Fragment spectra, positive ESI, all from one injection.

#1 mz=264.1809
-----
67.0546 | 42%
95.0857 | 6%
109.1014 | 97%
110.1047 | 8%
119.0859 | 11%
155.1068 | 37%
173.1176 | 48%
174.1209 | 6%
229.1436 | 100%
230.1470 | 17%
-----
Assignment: A weak lead: MG 9:1;O, C12H22O5, [M+NH4]+. (p = 0.55). Observed at 2.9 min.
Annotated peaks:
- 229.1436 = C12H21O4+ loss of H2O + NH3
- 173.1176 = C9H17O3+ loss of C3H9NO2
- 155.1068 = C9H15O2+
- 119.0859 = C9H11+
- 109.1014 = C8H13+
- 95.0857 = C7H11+
- 67.0546 = C5H7+

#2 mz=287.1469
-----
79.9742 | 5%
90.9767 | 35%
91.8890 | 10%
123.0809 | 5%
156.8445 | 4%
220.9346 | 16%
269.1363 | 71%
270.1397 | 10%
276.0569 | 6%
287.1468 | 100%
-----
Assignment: Mass differences fit H2O to 269.1363. Low-mass fragments fit 123.0809 C8H11O+. Observed at 2.9 min.

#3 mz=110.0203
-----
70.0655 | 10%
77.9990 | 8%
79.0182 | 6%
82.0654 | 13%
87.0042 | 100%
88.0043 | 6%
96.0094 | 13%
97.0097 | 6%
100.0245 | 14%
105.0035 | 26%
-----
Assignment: Probably not a sample metabolite as such: magnesium adduct ion, MgC2H4N3O+. (p = 0.91). Observed at 3.0 min.

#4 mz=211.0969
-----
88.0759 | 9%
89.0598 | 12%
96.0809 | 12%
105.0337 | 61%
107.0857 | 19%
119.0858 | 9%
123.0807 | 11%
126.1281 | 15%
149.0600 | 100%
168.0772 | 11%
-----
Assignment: C11H15O4+; most likely C11H14O4 as [M+H]+. No structure assigned. (p = 0.83). Observed at 3.2 min.
Structure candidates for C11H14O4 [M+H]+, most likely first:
- 2-(2-Hydroxyethoxy)ethyl benzoate, O=C(OCCOCCO)c1ccccc1 (39%)
- 2-(methoxymethoxy)ethyl benzoate, COCOCCOC(=O)c1ccccc1 (7%)
- none of these (54%)
Annotated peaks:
- 149.0600 = C9H9O2+ loss of C2H6O2
- 123.0807 = C8H11O+ loss of C3H4O3
- 119.0858 = C9H11+ loss of C2H4O4
- 107.0857 = C8H11+
- 105.0337 = C7H5O+
- 89.0598 = C4H9O2+

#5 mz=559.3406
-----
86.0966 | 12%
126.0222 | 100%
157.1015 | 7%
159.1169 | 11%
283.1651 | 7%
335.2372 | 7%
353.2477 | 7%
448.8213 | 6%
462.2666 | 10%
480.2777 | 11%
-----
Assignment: C28H51N2O7S+; most likely C28H47NO7S as [M+NH4]+. No structure assigned. (p = 0.71). Observed at 3.4 min.
Structure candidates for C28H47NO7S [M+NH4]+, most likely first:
- CC(=O)OC1CCC2(C)C(C1)CC(O)C1C2CCC2(C)C(C(C)CCC(=O)NCCS(=O)(=O)O)CCC12 (39%)
- none of these (61%)
Annotated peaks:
- 480.2777 = C26H42NO5S+ loss of C2H9NO2
- 462.2666 = C26H40NO4S+ loss of C2H11NO3
- 353.2477 = C16H37N2O4S+
- 335.2372 = C16H35N2O3S+
- 283.1651 = C14H23N2O4+
- 159.1169 = C12H15+
- 157.1015 = C12H13+
- 126.0222 = C2H8NO3S+
- 86.0966 = C5H12N+

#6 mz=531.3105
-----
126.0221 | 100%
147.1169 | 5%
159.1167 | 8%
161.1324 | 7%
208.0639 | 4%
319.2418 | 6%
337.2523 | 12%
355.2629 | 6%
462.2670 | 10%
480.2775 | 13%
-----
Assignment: Ion formula probably C26H47N2O7S+. Another ion of the same compound would help confirm this. (p = 0.84). Observed at 3.3 min.
Annotated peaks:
- 355.2629 = C24H35O2+
- 208.0639 = C7H14NO4S+
- 161.1324 = C12H17+
- 159.1167 = C12H15+
- 147.1169 = C11H15+
- 126.0221 = C2H8NO3S+

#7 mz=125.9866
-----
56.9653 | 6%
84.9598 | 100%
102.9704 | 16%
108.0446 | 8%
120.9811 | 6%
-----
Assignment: Probably not a sample metabolite as such: calcium adduct ion, CaC3H4NO2+. (p = 0.65). Observed at 2.9 min.

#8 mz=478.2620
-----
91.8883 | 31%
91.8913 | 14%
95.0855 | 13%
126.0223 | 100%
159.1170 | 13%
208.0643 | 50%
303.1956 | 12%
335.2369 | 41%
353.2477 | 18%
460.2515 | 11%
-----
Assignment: C26H40NO5S+; most likely C26H43NO7S as [M+H-2H2O]+. No structure assigned. Likely class: Steroids and steroid derivatives. (p = 0.82). Observed at 3.2 min.
Annotated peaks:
- 460.2515 = C26H38NO4S+ loss of H2O
- 353.2477 = C24H33O2+
- 335.2369 = C24H31O+
- 303.1956 = C19H27O3+
- 208.0643 = C7H14NO4S+
- 159.1170 = C12H15+
- 126.0223 = C2H8NO3S+
- 95.0855 = C7H11+

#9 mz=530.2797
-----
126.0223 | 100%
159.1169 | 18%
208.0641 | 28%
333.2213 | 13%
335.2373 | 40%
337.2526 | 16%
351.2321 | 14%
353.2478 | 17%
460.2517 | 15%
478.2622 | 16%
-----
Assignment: Ion formula probably C26H44NO8S+. Likely class: Steroids and steroid derivatives. (p = 0.63). Observed at 3.2 min.
Annotated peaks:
- 353.2478 = C24H33O2+
- 351.2321 = C24H31O2+
- 337.2526 = C24H33O+
- 335.2373 = C24H31O+
- 333.2213 = C24H29O+
- 208.0641 = C7H14NO4S+
- 159.1169 = C12H15+
- 126.0223 = C2H8NO3S+

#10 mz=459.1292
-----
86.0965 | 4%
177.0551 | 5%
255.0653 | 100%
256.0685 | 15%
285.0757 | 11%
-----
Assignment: Ion formula probably C23H23O10+. (p = 0.78). Observed at 3.0 min.
Annotated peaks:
- 285.0757 = C16H13O5+
- 255.0653 = C15H11O4+
- 177.0551 = C10H9O3+

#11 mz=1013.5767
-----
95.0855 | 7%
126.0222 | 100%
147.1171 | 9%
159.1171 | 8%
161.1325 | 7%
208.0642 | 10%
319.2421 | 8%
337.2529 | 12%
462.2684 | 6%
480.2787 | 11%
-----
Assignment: Ion formula probably C52H89N2O13S2+. Another ion of the same compound would help confirm this. (p = 0.61). Observed at 3.4 min.
Annotated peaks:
- 480.2787 = C26H42NO5S+
- 462.2684 = C26H40NO4S+
- 208.0642 = C7H14NO4S+
- 161.1325 = C12H17+
- 159.1171 = C12H15+
- 147.1171 = C11H15+
- 126.0222 = C2H8NO3S+
- 95.0855 = C7H11+

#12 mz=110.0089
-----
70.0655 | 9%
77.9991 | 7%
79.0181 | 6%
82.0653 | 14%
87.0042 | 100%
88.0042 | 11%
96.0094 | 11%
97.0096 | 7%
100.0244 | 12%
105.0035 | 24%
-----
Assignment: Probably not a sample metabolite as such: magnesium adduct ion, MgC3H4NO2+. (p = 0.94). Observed at 3.0 min.

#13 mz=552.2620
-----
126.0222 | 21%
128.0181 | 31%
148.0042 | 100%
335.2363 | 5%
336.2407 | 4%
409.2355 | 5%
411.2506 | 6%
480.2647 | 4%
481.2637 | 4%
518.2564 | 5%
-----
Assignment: C26H43NNaO8S+; most likely C26H43NO8S as [M+Na]+. No structure assigned. Likely class: Steroids and steroid derivatives. (p = 0.71). Observed at 3.2 min.
Structure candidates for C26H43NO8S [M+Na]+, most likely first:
- CC(CCC(=O)NCCS(=O)(=O)O)C1CCC2C3C(O)C(O)C4CC(=O)CCC4(C)C3CC(O)C12C (19%)
- none of these (81%)
Annotated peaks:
- 481.2637 = C26H41O6S+ loss of H2NNaO2
- 480.2647 = C22H42NO8S+ loss of C4HNa
- 411.2506 = C24H36NaO4+
- 148.0042 = C2H7NNaO3S+
- 126.0222 = C2H8NO3S+

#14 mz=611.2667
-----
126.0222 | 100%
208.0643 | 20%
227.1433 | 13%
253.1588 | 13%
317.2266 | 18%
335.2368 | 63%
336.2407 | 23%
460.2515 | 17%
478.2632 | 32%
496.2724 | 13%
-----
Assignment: C26H47N2O10S2+; most likely C26H43NO10S2 as [M+NH4]+. No structure assigned. Likely class: Steroids and steroid derivatives. (p = 0.73). Observed at 3.2 min.
Structure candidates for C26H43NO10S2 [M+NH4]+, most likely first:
- CC(CCC(=O)NCCS(=O)(=O)O)C1CCC2C3C(=O)CC4CC(OS(=O)(=O)O)CCC4(C)C3CC(O)C12C (in silico) (12%)
- none of these (88%)
Annotated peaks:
- 460.2515 = C23H40O7S+•
- 227.1433 = C16H19O+
- 208.0643 = C7H14NO4S+
- 126.0222 = C2H8NO3S+

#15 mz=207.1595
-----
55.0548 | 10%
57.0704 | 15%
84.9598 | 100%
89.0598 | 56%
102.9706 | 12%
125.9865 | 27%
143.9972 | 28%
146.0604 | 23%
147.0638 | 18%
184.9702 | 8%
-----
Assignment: The ion is C10H23O4+. Much of the strong signal is not assigned to this ion. Observed at 3.0 min.

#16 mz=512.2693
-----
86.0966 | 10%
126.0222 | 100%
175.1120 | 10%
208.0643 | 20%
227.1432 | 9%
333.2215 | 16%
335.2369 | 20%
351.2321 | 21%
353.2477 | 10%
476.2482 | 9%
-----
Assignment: Ion formula probably C26H42NO7S+. Another ion of the same compound would help confirm this. (p = 0.76). Observed at 3.1 min.
Annotated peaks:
- 476.2482 = C26H38NO5S+ loss of 2 H2O
- 353.2477 = C24H33O2+
- 351.2321 = C24H31O2+
- 335.2369 = C24H31O+
- 333.2215 = C24H29O+
- 227.1432 = C16H19O+
- 208.0643 = C7H14NO4S+
- 175.1120 = C12H15O+
- 126.0222 = C2H8NO3S+
- 86.0966 = C5H12N+

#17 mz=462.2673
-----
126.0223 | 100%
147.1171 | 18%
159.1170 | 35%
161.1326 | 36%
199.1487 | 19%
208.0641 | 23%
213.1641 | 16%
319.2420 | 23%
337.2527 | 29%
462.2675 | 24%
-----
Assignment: Ion formula probably C26H40NO4S+. Possibly formed in the source. (p = 0.64). Observed at 3.4 min.
Annotated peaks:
- 462.2675 = C26H40NO4S+ precursor
- 337.2527 = C24H33O+
- 319.2420 = C24H31+
- 213.1641 = C16H21+
- 208.0641 = C7H14NO4S+
- 199.1487 = C15H19+
- 161.1326 = C12H17+
- 159.1170 = C12H15+
- 147.1171 = C11H15+
- 126.0223 = C2H8NO3S+

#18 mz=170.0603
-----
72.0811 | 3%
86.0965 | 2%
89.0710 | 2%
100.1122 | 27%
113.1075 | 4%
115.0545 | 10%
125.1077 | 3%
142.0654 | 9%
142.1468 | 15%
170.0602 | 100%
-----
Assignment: Ion formula probably C11H8NO+. This scan alone may not settle the call. Observed at 3.0 min.

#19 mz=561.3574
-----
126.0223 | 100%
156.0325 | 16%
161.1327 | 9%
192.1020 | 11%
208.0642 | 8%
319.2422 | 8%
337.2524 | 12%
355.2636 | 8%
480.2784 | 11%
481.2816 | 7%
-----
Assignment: C28H53N2O7S+; most likely C28H49NO7S as [M+NH4]+. No structure assigned. Likely class: Steroids and steroid derivatives. This scan alone may not settle the call. (p = 0.91). Observed at 3.3 min.
Structure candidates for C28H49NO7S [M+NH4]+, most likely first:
- CCC1C(O)C2C3CCC(C(C)CCC(=O)NCCS(=O)(=O)O)C3(C)CC(O)C2C2(C)CCC(O)CC12 (16%)
- CCOC1CC2CC(O)CCC2(C)C2CC(O)C3(C)C(C(C)CCC(=O)NCCS(=O)(=O)O)CCC3C12 (in silico) (5%)
- CCOC1CCC2(C)C(C1)CC(O)C1C2CC(O)C2(C)C(C(C)CCC(=O)NCCS(=O)(=O)O)CCC12 (in silico) (4%)
- none of these (75%)
Annotated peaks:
- 480.2784 = C26H42NO5S+ loss of C2H11NO2
- 337.2524 = C16H37N2O3S+
- 319.2422 = C16H35N2O2S+
- 208.0642 = C7H14NO4S+
- 192.1020 = C11H14NO2+
- 161.1327 = C12H17+
- 156.0325 = C3H10NO4S+
- 126.0223 = C2H8NO3S+

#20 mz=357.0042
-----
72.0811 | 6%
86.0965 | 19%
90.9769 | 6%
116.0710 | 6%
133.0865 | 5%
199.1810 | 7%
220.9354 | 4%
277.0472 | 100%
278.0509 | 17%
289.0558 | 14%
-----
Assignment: Mass differences fit SO3 to 277.0472. Low-mass fragments fit 116.0710 C5H10NO2+, 86.0965 C5H12N+, 72.0811 C4H10N+. Often a marker: 86.0965 (leucine or isoleucine immonium); isomers are possible. Observed at 3.0 min.

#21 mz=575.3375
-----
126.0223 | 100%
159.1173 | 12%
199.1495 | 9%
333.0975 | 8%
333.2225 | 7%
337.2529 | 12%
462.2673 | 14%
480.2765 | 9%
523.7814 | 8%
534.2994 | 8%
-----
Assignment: Ion formula probably C28H51N2O8S+. (p = 0.51). Observed at 3.2 min.
Annotated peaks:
- 462.2673 = C26H40NO4S+
- 337.2529 = C16H37N2O3S+
- 333.2225 = C16H33N2O3S+
- 159.1173 = C12H15+
- 126.0223 = C2H8NO3S+

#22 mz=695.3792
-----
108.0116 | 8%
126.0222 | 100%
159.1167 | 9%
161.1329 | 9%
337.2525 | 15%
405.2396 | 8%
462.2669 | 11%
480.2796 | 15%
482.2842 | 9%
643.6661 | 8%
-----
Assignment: C32H59N2O12S+; most likely C32H55NO12S as [M+NH4]+. No structure assigned. (p = 0.76). Observed at 3.1 min.
Structure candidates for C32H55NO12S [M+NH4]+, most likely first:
- CC(CCC(=O)NCCS(=O)(=O)O)C1CCC2C3C(O)CC4CC(OC5OC(CO)C(O)C(O)C5O)CCC4(C)C3CC(O)C12C (7%)
- CC(CCC(=O)NCCS(=O)(=O)O)C1CCC2C3C(OC4OC(CO)C(O)C(O)C4O)C(O)C4CC(O)CCC4(C)C3CCC12C (in silico) (5%)
- none of these (88%)
Annotated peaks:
- 480.2796 = C22H42NO10+
- 161.1329 = C12H17+
- 159.1167 = C12H15+
- 126.0222 = C2H8NO3S+
- 108.0116 = C2H6NO2S+

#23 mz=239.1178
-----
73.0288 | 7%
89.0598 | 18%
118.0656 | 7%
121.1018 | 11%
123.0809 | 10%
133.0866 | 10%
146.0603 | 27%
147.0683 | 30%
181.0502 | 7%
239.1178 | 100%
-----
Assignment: C15H15N2O+; most likely C15H14N2O as [M+H]+. No structure assigned. This scan alone may not settle the call. (p = 0.72). Observed at 3.2 min.
Annotated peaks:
- 239.1178 = C15H15N2O+ precursor
- 147.0683 = C9H9NO+•
- 146.0603 = C9H8NO+ loss of C6H7N
- 123.0809 = C8H11O+
- 118.0656 = C8H8N+

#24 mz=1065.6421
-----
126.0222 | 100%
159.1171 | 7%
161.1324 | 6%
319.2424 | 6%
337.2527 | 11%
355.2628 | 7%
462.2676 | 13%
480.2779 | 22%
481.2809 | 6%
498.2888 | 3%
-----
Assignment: Low-mass fragments fit 161.1324 C12H17+, 159.1171 C12H15+. Observed at 3.3 min.

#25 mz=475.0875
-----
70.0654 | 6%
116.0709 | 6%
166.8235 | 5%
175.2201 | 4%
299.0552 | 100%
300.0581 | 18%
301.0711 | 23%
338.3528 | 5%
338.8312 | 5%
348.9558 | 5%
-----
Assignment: Mass differences fit C6H8O6 to 299.0552. Low-mass fragments fit 116.0709 C5H10NO2+, 70.0654 C4H8N+. Observed at 3.1 min.

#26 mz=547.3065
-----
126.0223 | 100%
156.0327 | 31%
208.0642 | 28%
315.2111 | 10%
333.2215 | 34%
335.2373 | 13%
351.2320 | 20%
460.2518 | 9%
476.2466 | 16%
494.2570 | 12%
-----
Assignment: Ion formula probably C26H47N2O8S+. This scan alone may not settle the call. (p = 0.59). Observed at 3.2 min.
Annotated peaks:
- 494.2570 = C26H40NO6S+ loss of 2 H2O + NH3
- 476.2466 = C26H38NO5S+ loss of H9NO3
- 315.2111 = C16H31N2O2S+
- 208.0642 = C7H14NO4S+
- 156.0327 = C3H10NO4S+
- 126.0223 = C2H8NO3S+

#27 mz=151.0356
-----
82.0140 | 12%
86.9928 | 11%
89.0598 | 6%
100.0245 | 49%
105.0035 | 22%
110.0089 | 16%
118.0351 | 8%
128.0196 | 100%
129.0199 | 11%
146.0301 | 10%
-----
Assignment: Probably not a sample metabolite as such: magnesium adduct ion, MgC5H7N2O2+. (p = 0.79). Observed at 2.9 min.

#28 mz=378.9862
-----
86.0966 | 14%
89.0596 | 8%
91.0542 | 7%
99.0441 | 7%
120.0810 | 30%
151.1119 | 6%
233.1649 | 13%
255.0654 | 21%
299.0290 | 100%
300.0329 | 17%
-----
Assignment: Mass differences fit SO3 to 299.0290. Low-mass fragments fit 151.1119 C10H15O+, 120.0810 C8H10N+, 99.0441 C5H7O2+, 91.0542 C7H7+, 89.0596 C4H9O2+, 86.0966 C5H12N+. Often a marker: 120.0810 (phenylalanine immonium); isomers are possible. Observed at 3.0 min.

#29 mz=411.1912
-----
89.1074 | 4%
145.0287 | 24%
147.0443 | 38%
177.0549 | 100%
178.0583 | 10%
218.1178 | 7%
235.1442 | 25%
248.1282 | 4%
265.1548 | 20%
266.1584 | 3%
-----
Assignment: Likely COc1cc(C=CC(=O)NCCCCNC(=O)C=Cc2ccc(O)cc2)ccc1O (C23H26N2O5, [M+H]+). Likely class: Cinnamic acids and derivatives. (p = 0.72). Observed at 3.4 min.
Structure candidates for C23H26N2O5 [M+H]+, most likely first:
- COc1cc(C=CC(=O)NCCCCNC(=O)C=Cc2ccc(O)cc2)ccc1O (72%)
- Coumaroyl feruloylputrescine, COc1cc(C=CC(=O)N(CCCCN)C(=O)C=Cc2ccc(O)cc2)ccc1O (4%)
- none of these (24%)
Annotated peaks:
- 265.1548 = C14H21N2O3+
- 235.1442 = C13H19N2O2+ from *NCCCCNC(=O)C=Cc1ccc(O)cc1
- 218.1178 = C13H16NO2+ from *CCCCNC(=O)C=Cc1ccc(O)cc1
- 177.0549 = C10H9O3+ feruloyl acylium
- 147.0443 = C9H7O2+ coumaroyl acylium
- 145.0287 = C9H5O2+
- 89.1074 = C4H13N2+

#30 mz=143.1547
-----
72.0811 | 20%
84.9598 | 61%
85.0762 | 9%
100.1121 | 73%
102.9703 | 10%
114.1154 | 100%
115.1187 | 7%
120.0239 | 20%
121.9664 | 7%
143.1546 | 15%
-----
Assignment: C8H19N2+; most likely C8H18N2 as [M+H]+. No structure assigned. (p = 0.75). Observed at 3.1 min.
Annotated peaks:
- 143.1546 = C8H19N2+ precursor
- 100.1121 = C6H14N+ loss of C2H5N
- 85.0762 = C4H9N2+ loss of C4H10
- 72.0811 = C4H10N+ loss of C4H9N

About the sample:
Organism or sample type: Mus musculus
Acquired on: Q Exactive
Material: feces
Treatment: mono-colonized with Clostridium sporogenes
Dataset: Mono-Colonized GF Reporter Mice
